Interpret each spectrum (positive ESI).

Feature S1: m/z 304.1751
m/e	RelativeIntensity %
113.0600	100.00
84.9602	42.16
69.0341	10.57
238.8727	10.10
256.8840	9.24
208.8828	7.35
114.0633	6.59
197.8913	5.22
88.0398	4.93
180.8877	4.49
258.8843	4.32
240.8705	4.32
Tentatively C=C(C)C(=O)OCCOCCOCCOC(=O)C(=C)C (C14H22O6, [M+NH4]+). Confidence 0.67. Elutes at 5.9 min.
Peaks: 69.0341 C4H5O+; 113.0600 C6H9O2+
Ranked candidates for C14H22O6 [M+NH4]+: C=C(C)C(=O)OCCOCCOCCOC(=O)C(=C)C (0.67); none of these (0.33)

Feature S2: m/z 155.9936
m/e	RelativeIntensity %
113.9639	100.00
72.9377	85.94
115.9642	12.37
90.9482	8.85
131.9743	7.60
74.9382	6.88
Likely inorganic or metal-containing ion. Confidence 0.80. Elutes at 5.9 min.

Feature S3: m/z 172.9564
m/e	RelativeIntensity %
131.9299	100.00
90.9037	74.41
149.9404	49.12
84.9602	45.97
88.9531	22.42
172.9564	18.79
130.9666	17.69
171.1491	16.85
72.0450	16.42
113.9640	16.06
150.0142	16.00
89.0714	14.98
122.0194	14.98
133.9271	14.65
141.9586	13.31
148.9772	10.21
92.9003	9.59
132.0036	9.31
Likely inorganic or metal-containing ion. Confidence 0.80. Elutes at 5.9 min.

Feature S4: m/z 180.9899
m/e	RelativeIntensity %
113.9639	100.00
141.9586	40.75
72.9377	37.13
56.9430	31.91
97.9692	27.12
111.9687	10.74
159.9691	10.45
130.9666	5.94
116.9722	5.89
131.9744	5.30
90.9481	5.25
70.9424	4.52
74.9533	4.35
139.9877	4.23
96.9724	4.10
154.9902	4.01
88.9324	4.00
Likely inorganic or metal-containing ion. Confidence 0.80. Elutes at 5.9 min.

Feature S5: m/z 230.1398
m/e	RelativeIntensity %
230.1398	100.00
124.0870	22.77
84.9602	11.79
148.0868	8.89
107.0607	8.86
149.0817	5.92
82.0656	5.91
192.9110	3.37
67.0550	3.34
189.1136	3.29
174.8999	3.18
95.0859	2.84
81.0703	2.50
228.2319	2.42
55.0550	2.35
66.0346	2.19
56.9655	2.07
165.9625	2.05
Ion formula probably C12H16N5+. Confidence 0.79. Elutes at 5.9 min.
Peaks: 55.0550 C4H7+; 66.0346 C4H4N+; 67.0550 C5H7+; 81.0703 C6H9+; 82.0656 C5H8N+; 95.0859 C7H11+; 107.0607 C6H7N2+; 124.0870 C6H10N3+; 148.0868 C8H10N3+ (loss of C4H6N2); 149.0817 C7H9N4+ (loss of C5H7N); 189.1136 C10H13N4+ (loss of C2H3N); 230.1398 C12H16N5+ precursor

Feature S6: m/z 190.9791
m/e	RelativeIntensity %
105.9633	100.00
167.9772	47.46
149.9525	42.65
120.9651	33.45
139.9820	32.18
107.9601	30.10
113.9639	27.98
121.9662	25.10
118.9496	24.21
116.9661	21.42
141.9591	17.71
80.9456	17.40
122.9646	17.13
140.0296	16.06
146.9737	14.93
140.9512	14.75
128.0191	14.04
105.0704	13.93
Likely inorganic or metal-containing ion. Confidence 0.65. Elutes at 5.9 min.

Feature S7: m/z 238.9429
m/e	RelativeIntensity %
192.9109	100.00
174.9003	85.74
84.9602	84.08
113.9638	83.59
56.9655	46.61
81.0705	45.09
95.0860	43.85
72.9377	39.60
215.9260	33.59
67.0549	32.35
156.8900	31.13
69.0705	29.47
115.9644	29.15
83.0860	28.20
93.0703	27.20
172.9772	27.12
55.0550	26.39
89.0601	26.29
No formula scored well. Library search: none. Elutes at 5.9 min.

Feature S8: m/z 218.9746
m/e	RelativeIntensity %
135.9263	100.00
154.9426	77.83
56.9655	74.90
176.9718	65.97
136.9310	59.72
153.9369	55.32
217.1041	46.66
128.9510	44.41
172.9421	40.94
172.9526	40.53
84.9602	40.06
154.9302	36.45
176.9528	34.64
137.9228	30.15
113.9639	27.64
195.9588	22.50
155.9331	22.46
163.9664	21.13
Likely inorganic or metal-containing ion. Confidence 0.80. Elutes at 6.0 min.

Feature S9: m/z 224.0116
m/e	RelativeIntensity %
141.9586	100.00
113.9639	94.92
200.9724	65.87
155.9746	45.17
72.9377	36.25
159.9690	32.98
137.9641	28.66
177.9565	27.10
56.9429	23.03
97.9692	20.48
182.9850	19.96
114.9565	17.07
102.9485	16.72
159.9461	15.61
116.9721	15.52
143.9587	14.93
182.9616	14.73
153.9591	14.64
Likely inorganic or metal-containing ion. Confidence 0.80. Elutes at 6.0 min.

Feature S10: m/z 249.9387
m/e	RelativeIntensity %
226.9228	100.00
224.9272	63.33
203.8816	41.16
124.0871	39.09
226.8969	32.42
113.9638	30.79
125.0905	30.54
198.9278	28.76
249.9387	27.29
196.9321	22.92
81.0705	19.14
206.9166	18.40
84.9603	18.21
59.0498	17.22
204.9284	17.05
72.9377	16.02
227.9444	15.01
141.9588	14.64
Likely inorganic or metal-containing ion. Confidence 0.80. Elutes at 6.0 min.

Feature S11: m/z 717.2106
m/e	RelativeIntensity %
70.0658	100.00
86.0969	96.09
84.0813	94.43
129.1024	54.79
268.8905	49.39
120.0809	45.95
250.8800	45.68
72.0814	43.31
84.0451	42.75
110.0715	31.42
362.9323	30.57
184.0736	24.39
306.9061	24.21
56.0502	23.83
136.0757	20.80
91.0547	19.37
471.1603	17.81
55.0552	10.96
By mass alone: 120.0809 C8H10N+, 110.0715 C5H8N3+, 91.0547 C7H7+, 86.0969 C5H12N+, 84.0813 C5H10N+, 84.0451 C4H6NO+, 72.0814 C4H10N+, 70.0658 C4H8N+, 56.0502 C3H6N+, 55.0552 C4H7+. Possible markers: 120.0809 (phenylalanine immonium), 110.0715 (histidine immonium), 91.0547 (benzyl or tropylium). No formula scored well. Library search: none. Elutes at 6.0 min.

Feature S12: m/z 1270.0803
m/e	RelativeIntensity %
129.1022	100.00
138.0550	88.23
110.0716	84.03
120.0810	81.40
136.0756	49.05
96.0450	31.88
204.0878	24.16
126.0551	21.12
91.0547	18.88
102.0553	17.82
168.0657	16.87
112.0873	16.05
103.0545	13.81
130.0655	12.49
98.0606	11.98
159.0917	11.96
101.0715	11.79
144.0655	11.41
By mass alone: 159.0917 C10H11N2+, 144.0655 C6H10NO3+, 130.0655 C9H8N+, 120.0810 C8H10N+, 112.0873 C5H10N3+, 110.0716 C5H8N3+, 103.0545 C8H7+, 102.0553 C4H8NO2+, 101.0715 C4H9N2O+, 98.0606 C5H8NO+, 96.0450 C5H6NO+, 91.0547 C7H7+. Possible markers: 120.0810 (phenylalanine immonium), 110.0716 (histidine immonium), 91.0547 (benzyl or tropylium). No formula scored well. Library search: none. Elutes at 6.0 min.

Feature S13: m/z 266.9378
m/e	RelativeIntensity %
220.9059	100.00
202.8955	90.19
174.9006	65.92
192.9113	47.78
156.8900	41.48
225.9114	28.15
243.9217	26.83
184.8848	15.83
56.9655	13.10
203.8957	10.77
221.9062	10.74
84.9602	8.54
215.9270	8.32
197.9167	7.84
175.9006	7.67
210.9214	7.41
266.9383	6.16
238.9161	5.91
Likely inorganic or metal-containing ion. Confidence 0.80. Elutes at 6.0 min.

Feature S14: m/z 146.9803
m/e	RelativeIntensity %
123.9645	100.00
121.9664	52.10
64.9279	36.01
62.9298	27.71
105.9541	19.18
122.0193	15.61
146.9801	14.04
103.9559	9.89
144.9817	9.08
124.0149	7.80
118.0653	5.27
Likely inorganic or metal-containing ion. Confidence 0.80. Elutes at 6.0 min.

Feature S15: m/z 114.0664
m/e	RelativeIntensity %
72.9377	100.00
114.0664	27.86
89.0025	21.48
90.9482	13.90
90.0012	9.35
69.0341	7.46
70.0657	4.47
Ion formula probably C4H8N3O+. Much of the strong signal is not assigned to this ion. Elutes at 6.0 min.

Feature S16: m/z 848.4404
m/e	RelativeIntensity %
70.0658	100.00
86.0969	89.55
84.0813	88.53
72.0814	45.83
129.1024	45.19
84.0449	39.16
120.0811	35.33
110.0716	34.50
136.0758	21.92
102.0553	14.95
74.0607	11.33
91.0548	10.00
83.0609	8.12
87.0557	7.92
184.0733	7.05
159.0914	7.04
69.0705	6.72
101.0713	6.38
By mass alone: 159.0914 C10H11N2+, 120.0811 C8H10N+, 110.0716 C5H8N3+, 102.0553 C4H8NO2+, 101.0713 C4H9N2O+, 91.0548 C7H7+, 87.0557 C3H7N2O+, 86.0969 C5H12N+, 84.0813 C5H10N+, 84.0449 C4H6NO+, 83.0609 C4H7N2+, 74.0607 C3H8NO+, 72.0814 C4H10N+, 70.0658 C4H8N+, 69.0705 C5H9+. Possible markers: 120.0811 (phenylalanine immonium), 110.0716 (histidine immonium), 84.0813 (lysine or pipecolate immonium). No formula scored well. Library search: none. Elutes at 6.0 min.

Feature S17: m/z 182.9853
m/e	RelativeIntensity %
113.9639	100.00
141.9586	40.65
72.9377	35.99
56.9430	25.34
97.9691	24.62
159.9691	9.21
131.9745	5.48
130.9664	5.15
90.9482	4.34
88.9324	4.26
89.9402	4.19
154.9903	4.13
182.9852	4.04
Likely inorganic or metal-containing ion. Confidence 0.80. Elutes at 6.0 min.

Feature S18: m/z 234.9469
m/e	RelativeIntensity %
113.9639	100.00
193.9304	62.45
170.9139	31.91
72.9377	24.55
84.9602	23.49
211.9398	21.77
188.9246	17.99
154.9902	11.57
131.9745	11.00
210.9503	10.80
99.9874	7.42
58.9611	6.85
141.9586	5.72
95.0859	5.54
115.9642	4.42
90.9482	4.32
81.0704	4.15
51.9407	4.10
Likely inorganic or metal-containing ion. Confidence 0.80. Elutes at 6.0 min.

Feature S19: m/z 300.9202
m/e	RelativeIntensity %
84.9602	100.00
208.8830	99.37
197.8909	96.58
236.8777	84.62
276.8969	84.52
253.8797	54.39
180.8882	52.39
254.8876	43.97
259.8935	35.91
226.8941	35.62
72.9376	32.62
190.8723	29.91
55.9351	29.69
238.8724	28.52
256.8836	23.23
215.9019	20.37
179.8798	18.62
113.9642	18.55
Likely inorganic or metal-containing ion. Confidence 0.80. Elutes at 6.0 min.

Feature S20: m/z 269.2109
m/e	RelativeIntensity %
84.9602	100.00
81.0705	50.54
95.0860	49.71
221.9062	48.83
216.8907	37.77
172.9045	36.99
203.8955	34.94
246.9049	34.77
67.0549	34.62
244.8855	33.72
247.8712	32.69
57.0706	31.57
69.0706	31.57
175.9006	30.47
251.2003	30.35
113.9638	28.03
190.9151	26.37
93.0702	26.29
Composition C16H29O3+; not identified further. A better scan would help confirm this. Much of the strong signal is not assigned to this ion. Elutes at 6.0 min.

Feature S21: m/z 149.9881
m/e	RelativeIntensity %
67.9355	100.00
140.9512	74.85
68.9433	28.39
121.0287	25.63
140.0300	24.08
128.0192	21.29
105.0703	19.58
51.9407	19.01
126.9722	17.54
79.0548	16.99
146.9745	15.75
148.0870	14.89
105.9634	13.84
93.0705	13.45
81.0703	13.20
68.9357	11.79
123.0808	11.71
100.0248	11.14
Likely inorganic or metal-containing ion. A better scan would help confirm this. Confidence 0.78. Elutes at 6.0 min.

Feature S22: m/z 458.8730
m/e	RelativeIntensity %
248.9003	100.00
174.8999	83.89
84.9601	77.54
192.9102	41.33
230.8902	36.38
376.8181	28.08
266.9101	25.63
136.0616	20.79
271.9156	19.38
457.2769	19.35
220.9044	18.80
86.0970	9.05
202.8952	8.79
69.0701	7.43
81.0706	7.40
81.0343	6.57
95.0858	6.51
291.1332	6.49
Likely inorganic or metal-containing ion. Confidence 0.80. Elutes at 6.0 min.

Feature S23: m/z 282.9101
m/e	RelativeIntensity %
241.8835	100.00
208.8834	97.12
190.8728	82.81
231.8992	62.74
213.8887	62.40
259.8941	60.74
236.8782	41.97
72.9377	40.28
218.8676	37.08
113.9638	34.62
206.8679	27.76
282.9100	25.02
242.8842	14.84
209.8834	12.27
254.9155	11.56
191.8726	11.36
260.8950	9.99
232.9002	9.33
Likely inorganic or metal-containing ion. Confidence 0.80. Elutes at 6.1 min.

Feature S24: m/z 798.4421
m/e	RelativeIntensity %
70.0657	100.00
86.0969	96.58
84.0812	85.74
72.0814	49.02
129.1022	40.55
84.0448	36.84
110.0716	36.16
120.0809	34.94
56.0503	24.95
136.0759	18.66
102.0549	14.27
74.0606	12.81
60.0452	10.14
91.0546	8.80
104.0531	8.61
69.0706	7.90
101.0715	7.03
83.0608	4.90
By mass alone: 136.0759 C8H10NO+, 120.0809 C8H10N+, 110.0716 C5H8N3+, 102.0549 C4H8NO2+, 101.0715 C4H9N2O+, 91.0546 C7H7+, 86.0969 C5H12N+, 84.0812 C5H10N+, 84.0448 C4H6NO+, 74.0606 C3H8NO+, 72.0814 C4H10N+, 70.0657 C4H8N+, 69.0706 C5H9+, 60.0452 C2H6NO+, 56.0503 C3H6N+. Possible markers: 136.0759 (tyrosine immonium), 120.0809 (phenylalanine immonium), 110.0716 (histidine immonium). No formula scored well. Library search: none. Elutes at 6.1 min.

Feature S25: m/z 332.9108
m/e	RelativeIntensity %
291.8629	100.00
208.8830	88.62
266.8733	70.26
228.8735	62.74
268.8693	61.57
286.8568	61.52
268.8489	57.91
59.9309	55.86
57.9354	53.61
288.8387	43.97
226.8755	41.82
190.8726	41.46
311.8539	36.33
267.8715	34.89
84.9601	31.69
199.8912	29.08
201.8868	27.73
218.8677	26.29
Likely inorganic or metal-containing ion. Confidence 0.80. Elutes at 6.1 min.

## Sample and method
Species: Mus musculus
Instrument: Q Exactive
Preparation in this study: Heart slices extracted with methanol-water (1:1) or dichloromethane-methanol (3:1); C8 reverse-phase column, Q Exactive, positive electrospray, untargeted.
Material: heart slices
Extract: methanol-water (1:1)
Method: C8 column, positive mode, Q Exactive
Latitude and longitude as deposited: 35.19 N, 97.44 W
Title: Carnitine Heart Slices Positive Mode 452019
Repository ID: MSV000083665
